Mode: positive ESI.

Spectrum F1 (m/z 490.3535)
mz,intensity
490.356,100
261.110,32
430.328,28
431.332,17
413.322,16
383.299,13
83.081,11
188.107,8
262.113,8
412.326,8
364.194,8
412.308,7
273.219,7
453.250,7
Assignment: Mass differences fit C2H4O2 to 430.328, C6H6 to 412.308. Tentative composition C29H48NO5+. This scan alone may not settle the call. tR 200 s.

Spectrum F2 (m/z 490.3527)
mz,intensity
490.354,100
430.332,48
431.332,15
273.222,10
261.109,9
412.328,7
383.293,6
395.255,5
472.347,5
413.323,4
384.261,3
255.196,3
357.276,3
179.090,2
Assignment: Mass differences fit C2H4O2 to 430.332. Tentative composition C29H48NO5+. tR 203 s.

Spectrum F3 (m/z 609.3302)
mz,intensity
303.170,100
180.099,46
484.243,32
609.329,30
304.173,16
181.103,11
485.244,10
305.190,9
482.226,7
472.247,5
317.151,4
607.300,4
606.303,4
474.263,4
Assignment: C33H45N4O7+; most likely C33H44N4O7 as [M+H]+. No structure assigned. Class: Tetrapyrroles and derivatives. This scan alone may not settle the call. tR 197 s.
Ranked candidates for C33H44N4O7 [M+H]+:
CCC1=C(C)C(Cc2[nH]c(Cc3[nH]c(CC4NC(=O)C(C)=C4CCO)c(C)c3CCC(=O)O)c(CCC(=O)O)c2C)NC1=O (0.22)
CC=C1C(=O)NC(Cc2[nH]c(Cc3[nH]c(=CC4NC(=O)C(C)C4CC)c(=CO)c3CCC(=O)O)c(CCC(=O)O)c2C)C1C (0.03)
CCC1C(=O)NC(Cc2[nH]c(Cc3[nH]c(C=C4NC(=O)C(C)C4CC)c(C)c3CCC(=O)O)c(CCC(=O)O)c2C)C1=CO (0.03)
none of these (0.72)

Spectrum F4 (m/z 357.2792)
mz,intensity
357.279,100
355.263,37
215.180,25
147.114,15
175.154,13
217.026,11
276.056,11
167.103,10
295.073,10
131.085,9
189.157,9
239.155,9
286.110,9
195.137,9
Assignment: Tentative composition C24H37O2+. tR 201 s.

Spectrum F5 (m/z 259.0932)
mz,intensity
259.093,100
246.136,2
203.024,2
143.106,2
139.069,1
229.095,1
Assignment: Tentative composition C13H16NaO4+. This scan alone may not settle the call. tR 209 s.

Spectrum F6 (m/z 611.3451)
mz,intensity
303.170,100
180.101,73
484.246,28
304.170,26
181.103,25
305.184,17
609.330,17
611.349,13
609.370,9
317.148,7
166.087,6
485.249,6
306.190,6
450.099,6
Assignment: C33H47N4O7+; most likely C33H46N4O7 as [M+H]+. No structure assigned. This scan alone may not settle the call. tR 196 s.

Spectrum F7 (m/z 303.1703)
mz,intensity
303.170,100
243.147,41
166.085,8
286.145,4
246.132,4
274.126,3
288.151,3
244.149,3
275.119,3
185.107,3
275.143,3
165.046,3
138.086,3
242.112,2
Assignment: Mass differences fit C2H4O2 to 243.147. C17H23N2O3+; most likely C17H22N2O3 as [M+H]+. No structure assigned. tR 208 s.

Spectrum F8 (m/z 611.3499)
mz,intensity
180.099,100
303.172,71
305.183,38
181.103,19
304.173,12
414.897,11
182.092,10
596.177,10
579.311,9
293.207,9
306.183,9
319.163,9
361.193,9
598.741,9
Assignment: Tentative composition C33H47N4O7+. This scan alone may not settle the call. tR 199 s.

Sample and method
Organism or sample type: Homo sapiens
MS platform: maXis
Clinical group: healthy
Material: feces
Data set: DrugMetabolism
Accession: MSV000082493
